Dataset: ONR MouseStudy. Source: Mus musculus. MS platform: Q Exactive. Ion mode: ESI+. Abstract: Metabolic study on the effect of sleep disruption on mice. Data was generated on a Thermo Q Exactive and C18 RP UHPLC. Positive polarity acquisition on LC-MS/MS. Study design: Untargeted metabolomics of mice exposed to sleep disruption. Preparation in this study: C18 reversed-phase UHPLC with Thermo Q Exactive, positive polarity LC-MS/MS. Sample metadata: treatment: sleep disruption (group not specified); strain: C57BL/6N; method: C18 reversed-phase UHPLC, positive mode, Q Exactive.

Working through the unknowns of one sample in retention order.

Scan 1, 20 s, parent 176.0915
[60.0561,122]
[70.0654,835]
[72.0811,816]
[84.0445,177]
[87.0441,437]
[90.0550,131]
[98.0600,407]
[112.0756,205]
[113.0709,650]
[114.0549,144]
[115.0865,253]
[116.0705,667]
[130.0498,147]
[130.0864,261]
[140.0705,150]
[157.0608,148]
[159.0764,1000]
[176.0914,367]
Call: C7H14NO4+; most likely C7H13NO4 as [M+H]+. No structure assigned. Likely class: Carboxylic acids and derivatives. (p = 0.95).
Assigned peaks: 176.0914: C7H14NO4+ precursor; 140.0705: C7H10NO2+ loss of 2 H2O; 130.0864: C6H12NO2+ loss of CH2O2; 130.0498: C5H8NO3+ loss of C2H6O; 116.0705: C5H10NO2+ loss of C2H4O2; 114.0549: C5H8NO2+ loss of C2H6O2; 112.0756: C6H10NO+ loss of CH2O2 + H2O; 98.0600: C5H8NO+ loss of C2H6O3; 90.0550: C3H8NO2+ loss of C4H6O2; 87.0441: C4H7O2+ loss of C3H7NO2; 84.0445: C4H6NO+ loss of C3H8O3; 72.0811: C4H10N+; 70.0654: C4H8N+

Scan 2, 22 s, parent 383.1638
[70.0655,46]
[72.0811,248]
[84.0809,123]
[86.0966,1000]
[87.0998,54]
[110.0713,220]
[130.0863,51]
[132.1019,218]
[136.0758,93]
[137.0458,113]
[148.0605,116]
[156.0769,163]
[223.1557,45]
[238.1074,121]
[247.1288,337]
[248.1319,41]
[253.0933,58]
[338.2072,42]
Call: Low-mass fragments fit 136.0758 C8H10NO+, 130.0863 C6H12NO2+, 86.0966 C5H12N+, 84.0809 C5H10N+, 72.0811 C4H10N+. Commonly read as 86.0966 (leucine or isoleucine immonium), though other structures fit.

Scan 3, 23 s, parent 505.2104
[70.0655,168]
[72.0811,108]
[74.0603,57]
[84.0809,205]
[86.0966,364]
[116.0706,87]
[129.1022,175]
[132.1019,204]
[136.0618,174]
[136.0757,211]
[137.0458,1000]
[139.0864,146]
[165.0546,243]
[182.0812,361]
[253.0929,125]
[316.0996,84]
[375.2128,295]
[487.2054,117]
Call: Low-mass fragments fit 116.0706 C5H10NO2+, 86.0966 C5H12N+, 84.0809 C5H10N+, 74.0603 C3H8NO+, 72.0811 C4H10N+, 70.0655 C4H8N+. Commonly read as 86.0966 (leucine or isoleucine immonium), 84.0809 (lysine or pipecolate immonium), 70.0655 (proline immonium), though other structures fit.

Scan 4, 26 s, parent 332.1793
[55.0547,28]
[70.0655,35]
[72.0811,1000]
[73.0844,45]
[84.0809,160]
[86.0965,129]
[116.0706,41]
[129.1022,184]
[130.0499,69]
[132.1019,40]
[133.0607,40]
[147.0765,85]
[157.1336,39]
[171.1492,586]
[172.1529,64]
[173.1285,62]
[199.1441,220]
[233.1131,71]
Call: C14H26N3O6+; most likely C14H25N3O6 as [M+H]+. No structure assigned. (p = 0.97).
Structure candidates for C14H25N3O6 [M+H]+, most likely first: Val-Val-Asp, CC(C)C(N)C(=O)NC(C(=O)NC(CC(=O)O)C(=O)O)C(C)C, p=0.10; not listed, p=0.90
Assigned peaks: 233.1131: C9H17N2O5+ loss of C5H9NO; 199.1441: C10H19N2O2+; 173.1285: C8H17N2O2+; 171.1492: C9H19N2O+; 147.0765: C5H11N2O3+; 132.1019: C6H14NO2+; 130.0499: C5H8NO3+; 129.1022: C6H13N2O+; 116.0706: C5H10NO2+; 86.0965: C5H12N+; 84.0809: C5H10N+; 72.0811: C4H10N+

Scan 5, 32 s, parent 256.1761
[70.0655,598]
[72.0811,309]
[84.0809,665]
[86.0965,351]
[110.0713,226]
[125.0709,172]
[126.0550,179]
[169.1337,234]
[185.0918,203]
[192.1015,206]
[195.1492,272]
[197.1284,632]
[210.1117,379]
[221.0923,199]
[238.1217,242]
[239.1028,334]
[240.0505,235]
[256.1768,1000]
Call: C11H22N5O2+; most likely C11H21N5O2 as [M+H]+. No structure assigned. A better scan would help confirm this. (p = 0.71).
Structure candidates for C11H21N5O2 [M+H]+, most likely first: CC(C)C1NC(=O)C(CCCNC(=N)N)NC1=O (in silico), p=0.13; not listed, p=0.87
Assigned peaks: 256.1768: C11H22N5O2+ precursor; 210.1117: C9H14N4O2+•; 197.1284: C10H17N2O2+ loss of CH5N3; 192.1015: C9H12N4O+•; 185.0918: C6H11N5O2+•; 169.1337: C9H17N2O+ loss of C2H5N3O; 126.0550: C6H8NO2+; 125.0709: C6H9N2O+; 110.0713: C5H8N3+; 86.0965: C5H12N+; 84.0809: C5H10N+; 72.0811: C4H10N+; 70.0655: C4H8N+

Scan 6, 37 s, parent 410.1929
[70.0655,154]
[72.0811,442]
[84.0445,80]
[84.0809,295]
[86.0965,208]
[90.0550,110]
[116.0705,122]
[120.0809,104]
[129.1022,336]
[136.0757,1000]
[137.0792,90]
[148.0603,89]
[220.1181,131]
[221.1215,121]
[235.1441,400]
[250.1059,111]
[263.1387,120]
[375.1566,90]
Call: C19H28N3O7+; most likely C19H27N3O7 as [M+H]+. No structure assigned. Likely class: Polypeptides. (p = 0.98).
Structure candidates for C19H27N3O7 [M+H]+, most likely first: Val-Tyr-Glu, CC(C)C(N)C(=O)NC(Cc1ccc(O)cc1)C(=O)NC(CCC(=O)O)C(=O)O, p=0.14; Tyr-Val-Glu, CC(C)C(NC(=O)C(N)Cc1ccc(O)cc1)C(=O)NC(CCC(=O)O)C(=O)O, p=0.03; not listed, p=0.83
Assigned peaks: 375.1566: C19H23N2O6+ loss of H2O + NH3; 263.1387: C14H19N2O3+; 235.1441: C13H19N2O2+; 220.1181: C9H18NO5+; 148.0603: C5H10NO4+; 136.0757: C8H10NO+; 129.1022: C6H13N2O+; 120.0809: C8H10N+; 116.0705: C5H10NO2+; 90.0550: C3H8NO2+; 86.0965: C5H12N+; 84.0809: C5H10N+; 84.0445: C4H6NO+; 72.0811: C4H10N+; 70.0655: C4H8N+

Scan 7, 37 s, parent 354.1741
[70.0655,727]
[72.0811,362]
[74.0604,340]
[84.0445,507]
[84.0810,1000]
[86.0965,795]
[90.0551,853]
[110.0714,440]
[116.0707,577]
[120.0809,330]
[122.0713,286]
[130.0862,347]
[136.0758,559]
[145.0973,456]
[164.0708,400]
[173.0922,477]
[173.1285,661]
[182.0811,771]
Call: Low-mass fragments fit 173.0922 C7H13N2O3+, 145.0973 C6H13N2O2+, 136.0758 C8H10NO+, 122.0713 C6H8N3+, 120.0809 C8H10N+, 116.0707 C5H10NO2+, 90.0551 C3H8NO2+, 86.0965 C5H12N+, 84.0810 C5H10N+, 84.0445 C4H6NO+, 74.0604 C3H8NO+, 72.0811 C4H10N+, 70.0655 C4H8N+. Commonly read as 136.0758 (tyrosine immonium), 120.0809 (phenylalanine immonium), 86.0965 (leucine or isoleucine immonium), though other structures fit.

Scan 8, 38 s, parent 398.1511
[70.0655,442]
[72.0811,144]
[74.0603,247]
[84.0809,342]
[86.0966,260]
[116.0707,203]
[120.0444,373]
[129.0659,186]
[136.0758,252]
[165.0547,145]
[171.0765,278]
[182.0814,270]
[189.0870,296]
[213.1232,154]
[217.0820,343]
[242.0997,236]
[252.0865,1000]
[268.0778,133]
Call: Low-mass fragments fit 171.0765 C7H11N2O3+, 136.0758 C8H10NO+, 129.0659 C5H9N2O2+, 116.0707 C5H10NO2+, 86.0966 C5H12N+, 84.0809 C5H10N+, 74.0603 C3H8NO+, 72.0811 C4H10N+, 70.0655 C4H8N+. Commonly read as 136.0758 (tyrosine immonium), 86.0966 (leucine or isoleucine immonium), 84.0809 (lysine or pipecolate immonium), though other structures fit.

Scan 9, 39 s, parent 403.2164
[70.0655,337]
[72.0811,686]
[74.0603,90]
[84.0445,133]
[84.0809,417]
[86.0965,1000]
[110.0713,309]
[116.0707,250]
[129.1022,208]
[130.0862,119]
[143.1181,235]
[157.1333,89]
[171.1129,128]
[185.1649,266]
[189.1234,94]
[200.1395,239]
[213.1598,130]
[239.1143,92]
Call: C17H31N4O7+; most likely C17H30N4O7 as [M+H]+. No structure assigned. (p = 0.89).
Assigned peaks: 239.1143: C10H15N4O3+; 213.1598: C11H21N2O2+; 200.1395: C9H18N3O2+; 189.1234: C8H17N2O3+; 185.1649: C10H21N2O+; 171.1129: C8H15N2O2+; 157.1333: C8H17N2O+; 143.1181: C7H15N2O+; 130.0862: C6H12NO2+; 129.1022: C6H13N2O+; 116.0707: C5H10NO2+; 110.0713: C5H8N3+; 86.0965: C5H12N+; 84.0809: C5H10N+; 84.0445: C4H6NO+; 74.0603: C3H8NO+; 72.0811: C4H10N+; 70.0655: C4H8N+

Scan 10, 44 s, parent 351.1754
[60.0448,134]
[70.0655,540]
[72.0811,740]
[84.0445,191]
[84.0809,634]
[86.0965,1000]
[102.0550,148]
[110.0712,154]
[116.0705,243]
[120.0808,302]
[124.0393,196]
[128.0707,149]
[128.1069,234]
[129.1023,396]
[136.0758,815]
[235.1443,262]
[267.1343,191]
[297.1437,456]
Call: C14H27N2O8+; most likely C14H26N2O8 as [M+H]+. No structure assigned. Likely class: Carboxylic acids and derivatives. A better scan would help confirm this. (p = 0.90).
Assigned peaks: 297.1437: C14H21N2O5+ loss of 3 H2O; 267.1343: C13H19N2O4+ loss of CH8O4; 235.1443: C13H19N2O2+; 136.0758: C8H10NO+; 129.1023: C6H13N2O+; 128.1069: C7H14NO+; 128.0707: C6H10NO2+; 124.0393: C6H6NO2+; 120.0808: C8H10N+; 116.0705: C5H10NO2+; 102.0550: C4H8NO2+; 86.0965: C5H12N+; 84.0809: C5H10N+; 84.0445: C4H6NO+; 72.0811: C4H10N+; 70.0655: C4H8N+; 60.0448: C2H6NO+

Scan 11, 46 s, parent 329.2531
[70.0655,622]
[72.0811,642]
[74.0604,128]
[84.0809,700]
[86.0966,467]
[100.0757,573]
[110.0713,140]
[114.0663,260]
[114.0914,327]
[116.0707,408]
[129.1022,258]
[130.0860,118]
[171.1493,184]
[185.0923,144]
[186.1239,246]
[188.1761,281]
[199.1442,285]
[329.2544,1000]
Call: Ion formula probably C16H33N4O3+. (p = 0.50).
Assigned peaks: 329.2544: C16H33N4O3+ precursor; 199.1442: C10H19N2O2+; 188.1761: C9H22N3O+; 186.1239: C8H16N3O2+; 185.0923: C8H13N2O3+; 171.1493: C9H19N2O+; 130.0860: C6H12NO2+; 129.1022: C6H13N2O+; 116.0707: C5H10NO2+; 114.0914: C6H12NO+; 114.0663: C4H8N3O+; 110.0713: C5H8N3+; 100.0757: C5H10NO+; 86.0966: C5H12N+; 84.0809: C5H10N+; 74.0604: C3H8NO+; 72.0811: C4H10N+; 70.0655: C4H8N+

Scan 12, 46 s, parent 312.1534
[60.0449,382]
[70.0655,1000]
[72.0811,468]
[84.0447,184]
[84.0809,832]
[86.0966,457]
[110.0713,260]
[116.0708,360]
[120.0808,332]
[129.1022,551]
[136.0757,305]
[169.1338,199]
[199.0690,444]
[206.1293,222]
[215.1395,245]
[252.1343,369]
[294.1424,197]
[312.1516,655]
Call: C12H23N3NaO5+; most likely C12H23N3O5 as [M+Na]+. No structure assigned. This ion alone may not settle the call. (p = 0.87).
Assigned peaks: 312.1516: C12H23N3NaO5+ precursor; 294.1424: C12H21N3NaO4+ loss of H2O; 252.1343: C12H18N3O3+ loss of H5NaO2; 215.1395: C10H19N2O3+ loss of C2H4NNaO2; 206.1293: C11H16N3O+; 199.0690: C6H12N2NaO4+; 169.1338: C9H17N2O+; 136.0757: C8H10NO+; 129.1022: C6H13N2O+; 120.0808: C8H10N+; 116.0708: C5H10NO2+; 110.0713: C5H8N3+; 86.0966: C5H12N+; 84.0809: C5H10N+; 84.0447: C4H6NO+; 72.0811: C4H10N+; 70.0655: C4H8N+; 60.0449: C2H6NO+

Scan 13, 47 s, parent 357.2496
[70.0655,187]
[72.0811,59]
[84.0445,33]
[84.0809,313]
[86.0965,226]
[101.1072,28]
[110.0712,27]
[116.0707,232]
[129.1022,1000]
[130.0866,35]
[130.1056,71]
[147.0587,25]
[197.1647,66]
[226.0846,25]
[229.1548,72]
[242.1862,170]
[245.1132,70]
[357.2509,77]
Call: Tentatively Lys-Leu-Pro, CC(C)CC(NC(=O)C(N)CCCCN)C(=O)N1CCCC1C(=O)O or a related isomer (C17H32N4O4, [M+H]+). Likely class: Carboxylic acids and derivatives. (p = 0.51).
Structure candidates for C17H32N4O4 [M+H]+, most likely first: Lys-Leu-Pro, CC(C)CC(NC(=O)C(N)CCCCN)C(=O)N1CCCC1C(=O)O, p=0.22; Lys-Ile-Pro, CCC(C)C(NC(=O)C(N)CCCCN)C(=O)N1CCCC1C(=O)O, p=0.15; not listed, p=0.63
Assigned peaks: 357.2509: C17H33N4O4+ precursor; 242.1862: C12H24N3O2+; 229.1548: C11H21N2O3+; 197.1647: C11H21N2O+; 129.1022: C6H13N2O+; 116.0707: C5H10NO2+; 86.0965: C5H12N+; 84.0809: C5H10N+; 72.0811: C4H10N+; 70.0655: C4H8N+

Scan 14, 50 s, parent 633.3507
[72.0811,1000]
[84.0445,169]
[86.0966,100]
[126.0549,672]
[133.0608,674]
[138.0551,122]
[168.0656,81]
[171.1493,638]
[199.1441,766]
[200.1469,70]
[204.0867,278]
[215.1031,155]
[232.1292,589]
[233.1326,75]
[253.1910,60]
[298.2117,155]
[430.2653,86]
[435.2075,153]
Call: Low-mass fragments fit 138.0551 C7H8NO2+, 86.0966 C5H12N+, 84.0445 C4H6NO+, 72.0811 C4H10N+. Commonly read as 84.0445 (glutamate or glutamine fragment), though other structures fit.

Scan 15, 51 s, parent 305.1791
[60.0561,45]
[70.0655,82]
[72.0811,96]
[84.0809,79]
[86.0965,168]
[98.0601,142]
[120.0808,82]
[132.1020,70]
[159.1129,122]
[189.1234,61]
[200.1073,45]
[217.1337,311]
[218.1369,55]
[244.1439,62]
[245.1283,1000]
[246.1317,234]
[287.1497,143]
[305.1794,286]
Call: Ion formula probably C14H26NO6+. What was isolated is the M+1 isotope of that ion.

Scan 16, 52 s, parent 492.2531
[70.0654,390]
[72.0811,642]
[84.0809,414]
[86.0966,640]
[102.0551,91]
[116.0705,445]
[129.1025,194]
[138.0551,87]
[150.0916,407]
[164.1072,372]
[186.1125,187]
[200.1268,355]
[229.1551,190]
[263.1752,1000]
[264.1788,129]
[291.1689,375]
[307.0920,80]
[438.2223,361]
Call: Mass differences fit 3 H2O to 438.2223. Low-mass fragments fit 164.1072 C10H14NO+, 150.0916 C9H12NO+, 138.0551 C7H8NO2+, 129.1025 C6H13N2O+, 116.0705 C5H10NO2+, 102.0551 C4H8NO2+, 86.0966 C5H12N+, 84.0809 C5H10N+, 72.0811 C4H10N+, 70.0654 C4H8N+. Commonly read as 86.0966 (leucine or isoleucine immonium), 84.0809 (lysine or pipecolate immonium), 70.0654 (proline immonium), though other structures fit. Tentative formulas, best first: C25H38N3O5S+ (score 0.20, explains 92%).

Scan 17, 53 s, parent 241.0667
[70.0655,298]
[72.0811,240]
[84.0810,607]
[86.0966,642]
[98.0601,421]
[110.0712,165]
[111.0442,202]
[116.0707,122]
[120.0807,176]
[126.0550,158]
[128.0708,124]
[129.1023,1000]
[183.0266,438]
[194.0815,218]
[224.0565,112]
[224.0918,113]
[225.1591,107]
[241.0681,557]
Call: Low-mass fragments fit 111.0442 C6H7O2+. Tentative formulas, best first: C6H13N2O8+ (score 0.14, explains 60%).

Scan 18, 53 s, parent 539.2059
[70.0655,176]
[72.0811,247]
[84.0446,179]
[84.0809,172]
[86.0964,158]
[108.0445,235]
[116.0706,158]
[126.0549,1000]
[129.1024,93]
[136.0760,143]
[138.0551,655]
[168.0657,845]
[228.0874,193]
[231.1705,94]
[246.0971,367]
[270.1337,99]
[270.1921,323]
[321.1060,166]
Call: [M+H]+ of C21H34N2O14; probably (DAG)(NAM)-None, CC(=O)NC1C(OC2C(CO)OC(O)C(NC(C)=O)C2OC(C)C(=O)O)OC(COC(C)=O)C(O)C1O or a near isomer. Likely class: Organooxygen compounds. A better scan would help confirm this. (p = 0.80).
Assigned peaks: 321.1060: C12H19NO9+•; 270.1337: C13H20NO5+; 246.0971: C10H16NO6+; 231.1705: C11H23N2O3+; 228.0874: C10H14NO5+; 168.0657: C8H10NO3+; 138.0551: C7H8NO2+; 136.0760: C8H10NO+; 129.1024: C6H13N2O+; 126.0549: C6H8NO2+; 116.0706: C5H10NO2+; 108.0445: C6H6NO+; 86.0964: C5H12N+; 84.0809: C5H10N+; 84.0446: C4H6NO+; 72.0811: C4H10N+; 70.0655: C4H8N+

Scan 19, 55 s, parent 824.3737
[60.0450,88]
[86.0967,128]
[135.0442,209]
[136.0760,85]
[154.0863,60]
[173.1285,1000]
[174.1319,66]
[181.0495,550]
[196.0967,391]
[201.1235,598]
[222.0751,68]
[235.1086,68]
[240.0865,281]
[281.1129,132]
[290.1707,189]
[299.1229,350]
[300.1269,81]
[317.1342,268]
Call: Low-mass fragments fit 136.0760 C8H10NO+, 86.0967 C5H12N+, 60.0450 C2H6NO+.

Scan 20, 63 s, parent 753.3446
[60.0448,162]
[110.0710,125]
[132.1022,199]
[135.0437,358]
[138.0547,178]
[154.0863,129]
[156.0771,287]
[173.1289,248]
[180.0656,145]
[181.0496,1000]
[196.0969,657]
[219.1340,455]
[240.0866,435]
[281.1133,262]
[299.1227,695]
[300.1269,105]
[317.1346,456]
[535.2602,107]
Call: Low-mass fragments fit 132.1022 C6H14NO2+, 110.0710 C5H8N3+, 60.0448 C2H6NO+.

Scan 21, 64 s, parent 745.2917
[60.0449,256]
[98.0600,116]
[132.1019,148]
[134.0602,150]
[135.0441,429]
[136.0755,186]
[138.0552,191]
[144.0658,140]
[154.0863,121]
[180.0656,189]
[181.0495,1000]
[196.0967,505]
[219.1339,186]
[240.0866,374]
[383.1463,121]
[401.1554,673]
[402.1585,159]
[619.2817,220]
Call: Low-mass fragments fit 144.0658 C6H10NO3+, 138.0552 C7H8NO2+, 60.0449 C2H6NO+.

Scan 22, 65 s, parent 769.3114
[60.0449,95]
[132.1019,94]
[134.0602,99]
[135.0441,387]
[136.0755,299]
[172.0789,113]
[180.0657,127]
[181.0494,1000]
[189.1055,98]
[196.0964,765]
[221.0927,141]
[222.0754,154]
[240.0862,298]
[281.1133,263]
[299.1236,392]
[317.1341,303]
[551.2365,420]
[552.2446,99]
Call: Low-mass fragments fit 60.0449 C2H6NO+.

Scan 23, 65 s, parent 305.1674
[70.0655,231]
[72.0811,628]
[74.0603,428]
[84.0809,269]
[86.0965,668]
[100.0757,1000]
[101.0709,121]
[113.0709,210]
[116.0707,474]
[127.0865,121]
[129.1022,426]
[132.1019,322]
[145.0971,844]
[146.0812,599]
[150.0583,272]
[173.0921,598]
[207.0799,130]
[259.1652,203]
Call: Low-mass fragments fit 113.0709 C5H9N2O+, 101.0709 C4H9N2O+, 86.0965 C5H12N+, 84.0809 C5H10N+, 74.0603 C3H8NO+, 72.0811 C4H10N+, 70.0655 C4H8N+. Commonly read as 86.0965 (leucine or isoleucine immonium), 84.0809 (lysine or pipecolate immonium), 70.0655 (proline immonium), though other structures fit.

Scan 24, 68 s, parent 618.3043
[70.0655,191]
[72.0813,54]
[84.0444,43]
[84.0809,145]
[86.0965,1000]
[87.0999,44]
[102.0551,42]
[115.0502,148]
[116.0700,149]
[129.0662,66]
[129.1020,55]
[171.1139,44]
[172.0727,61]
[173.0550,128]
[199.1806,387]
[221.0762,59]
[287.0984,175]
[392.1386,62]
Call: Low-mass fragments fit 173.0550 C6H9N2O4+, 116.0700 C5H10NO2+, 115.0502 C4H7N2O2+, 86.0965 C5H12N+, 84.0809 C5H10N+, 72.0813 C4H10N+, 70.0655 C4H8N+. Commonly read as 86.0965 (leucine or isoleucine immonium), 70.0655 (proline immonium), though other structures fit.

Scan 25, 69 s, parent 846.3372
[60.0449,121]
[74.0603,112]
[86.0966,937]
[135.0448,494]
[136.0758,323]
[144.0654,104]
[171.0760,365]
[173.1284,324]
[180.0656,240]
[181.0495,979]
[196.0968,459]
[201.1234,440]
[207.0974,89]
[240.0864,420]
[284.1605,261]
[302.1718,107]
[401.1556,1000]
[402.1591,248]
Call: Low-mass fragments fit 171.0760 C7H11N2O3+, 144.0654 C6H10NO3+, 136.0758 C8H10NO+, 86.0966 C5H12N+, 74.0603 C3H8NO+, 60.0449 C2H6NO+. Commonly read as 136.0758 (tyrosine immonium), 86.0966 (leucine or isoleucine immonium), though other structures fit.
